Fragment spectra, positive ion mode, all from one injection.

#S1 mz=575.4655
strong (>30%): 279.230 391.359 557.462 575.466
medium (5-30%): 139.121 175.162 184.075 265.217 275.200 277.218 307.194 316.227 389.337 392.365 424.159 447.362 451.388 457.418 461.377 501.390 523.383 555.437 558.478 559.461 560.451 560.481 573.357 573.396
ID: Tentative composition C36H63O5+. A better scan would help confirm this. RT 10.9 min.

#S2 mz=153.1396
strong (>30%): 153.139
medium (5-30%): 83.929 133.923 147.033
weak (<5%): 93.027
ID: Tentative composition C9H17N2+. A better scan would help confirm this. RT 10.9 min.

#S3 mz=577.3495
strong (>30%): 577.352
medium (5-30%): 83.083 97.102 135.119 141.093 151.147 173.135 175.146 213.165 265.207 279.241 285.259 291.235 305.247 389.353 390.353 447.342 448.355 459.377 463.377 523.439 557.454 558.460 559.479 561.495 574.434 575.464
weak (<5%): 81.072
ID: Tentative composition C34H50NaO6+. Another ion of the same compound would help confirm this. RT 11.1 min.

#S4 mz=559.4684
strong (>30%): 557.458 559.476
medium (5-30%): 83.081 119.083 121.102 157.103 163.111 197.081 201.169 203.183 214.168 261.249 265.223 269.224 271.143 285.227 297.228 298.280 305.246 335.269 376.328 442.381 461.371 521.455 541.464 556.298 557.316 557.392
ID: Small ions: 121.102 C9H13+. No formula scored well. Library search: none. RT 11.1 min.

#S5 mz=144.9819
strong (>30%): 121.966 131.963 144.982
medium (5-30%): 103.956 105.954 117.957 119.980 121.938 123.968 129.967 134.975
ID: Reads as inorganic or metal-containing ion. RT 11.2 min.

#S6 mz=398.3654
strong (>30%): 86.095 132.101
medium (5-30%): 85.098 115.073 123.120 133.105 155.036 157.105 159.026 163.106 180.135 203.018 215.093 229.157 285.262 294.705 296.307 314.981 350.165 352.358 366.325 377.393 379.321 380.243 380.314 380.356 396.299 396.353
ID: Precursor loses H2O to 380.356, CH2O2 to 352.358. No formula scored well. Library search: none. RT 11.2 min.

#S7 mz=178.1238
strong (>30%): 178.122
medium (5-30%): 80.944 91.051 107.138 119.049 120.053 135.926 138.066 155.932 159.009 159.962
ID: Tentative composition C11H16NO+. RT 11.2 min.

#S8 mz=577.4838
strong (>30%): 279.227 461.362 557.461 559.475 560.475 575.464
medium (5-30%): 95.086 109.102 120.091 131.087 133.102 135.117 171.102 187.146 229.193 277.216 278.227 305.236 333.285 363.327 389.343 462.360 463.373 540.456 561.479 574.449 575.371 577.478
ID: Tentative composition C36H65O5+. RT 11.3 min.

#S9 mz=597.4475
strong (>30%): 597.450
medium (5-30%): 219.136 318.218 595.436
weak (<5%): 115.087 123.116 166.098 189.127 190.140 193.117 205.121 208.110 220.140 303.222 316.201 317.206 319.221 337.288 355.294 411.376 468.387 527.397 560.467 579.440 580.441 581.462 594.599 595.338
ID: Tentative composition C36H62NaO5+. Another ion of the same compound would help confirm this. RT 11.3 min.

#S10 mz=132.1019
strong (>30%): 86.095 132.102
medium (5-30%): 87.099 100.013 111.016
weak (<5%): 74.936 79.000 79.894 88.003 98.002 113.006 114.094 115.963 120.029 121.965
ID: Composition C6H14NO2+; not identified further. A better scan would help confirm this. RT 11.3 min.

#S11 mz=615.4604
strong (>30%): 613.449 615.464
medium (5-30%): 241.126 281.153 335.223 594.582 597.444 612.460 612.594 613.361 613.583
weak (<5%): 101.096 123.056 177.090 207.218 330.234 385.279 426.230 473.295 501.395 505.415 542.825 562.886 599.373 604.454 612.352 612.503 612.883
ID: Tentative composition C36H64NaO6+. RT 11.4 min.

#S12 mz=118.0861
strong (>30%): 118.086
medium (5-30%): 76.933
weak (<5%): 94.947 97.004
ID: Tentative composition C5H12NO2+. RT 11.4 min.

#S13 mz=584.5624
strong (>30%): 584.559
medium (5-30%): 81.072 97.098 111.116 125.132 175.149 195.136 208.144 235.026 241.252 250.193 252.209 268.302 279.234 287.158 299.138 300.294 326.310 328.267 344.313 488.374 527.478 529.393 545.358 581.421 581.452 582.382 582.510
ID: Tentative composition C36H74NO4+. RT 11.4 min.

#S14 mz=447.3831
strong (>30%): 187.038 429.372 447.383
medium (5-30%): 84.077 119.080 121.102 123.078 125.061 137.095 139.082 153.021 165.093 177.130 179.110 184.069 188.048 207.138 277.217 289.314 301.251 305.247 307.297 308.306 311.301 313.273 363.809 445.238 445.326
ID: Ion C29H51O3+, likely [M+H]+ of C29H50O3; structure open. RT 11.5 min.

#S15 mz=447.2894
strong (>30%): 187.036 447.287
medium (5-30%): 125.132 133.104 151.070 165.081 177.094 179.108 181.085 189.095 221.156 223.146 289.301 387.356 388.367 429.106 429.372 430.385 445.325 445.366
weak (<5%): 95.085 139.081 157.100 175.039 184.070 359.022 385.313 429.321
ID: Small ions: 125.132 C9H17+. No formula scored well. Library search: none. RT 11.5 min.

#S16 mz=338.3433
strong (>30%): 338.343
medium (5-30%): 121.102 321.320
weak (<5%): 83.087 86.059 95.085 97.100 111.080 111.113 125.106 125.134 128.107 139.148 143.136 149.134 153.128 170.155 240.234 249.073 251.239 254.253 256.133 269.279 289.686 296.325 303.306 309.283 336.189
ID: Composition C22H44NO+; not identified further. RT 11.5 min.

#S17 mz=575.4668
strong (>30%): 279.231 [C18H31O2+] 389.344 [C26H45O2+ (C10H18O3 lost)] 461.361 [C29H49O4+ (C7H14O lost)] 475.379 [C30H51O4+ (C6H12O lost)] 557.456 [C36H61O4+ (H2O lost)] 558.454 559.475 575.468 [C36H63O5+ (precursor)]
medium (5-30%): 95.083 105.067 133.100 [C10H13+] 135.118 [C10H15+] 175.150 181.126 207.138 [C13H19O2+] 217.195 [C16H25+] 245.223 249.225 265.209 280.245 305.247 [C20H33O2+] 347.302 390.342 427.350 449.363 [C28H49O4+ (C8H14O lost)] 572.429 573.386 573.443
ID: Tentative composition C36H63O5+. A better scan would help confirm this. RT 11.6 min.

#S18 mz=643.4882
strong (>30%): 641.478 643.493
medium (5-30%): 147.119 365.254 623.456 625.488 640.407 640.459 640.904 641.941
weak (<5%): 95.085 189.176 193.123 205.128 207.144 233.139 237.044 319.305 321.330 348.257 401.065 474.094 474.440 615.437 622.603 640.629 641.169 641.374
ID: Tentative composition C38H68NaO6+. A better scan would help confirm this. RT 11.6 min.

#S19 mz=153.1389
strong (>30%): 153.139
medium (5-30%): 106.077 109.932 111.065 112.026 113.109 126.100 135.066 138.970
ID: Tentative composition C9H17N2+. RT 11.6 min.

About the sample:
Species: Mus musculus
Instrument: maXis
Preparation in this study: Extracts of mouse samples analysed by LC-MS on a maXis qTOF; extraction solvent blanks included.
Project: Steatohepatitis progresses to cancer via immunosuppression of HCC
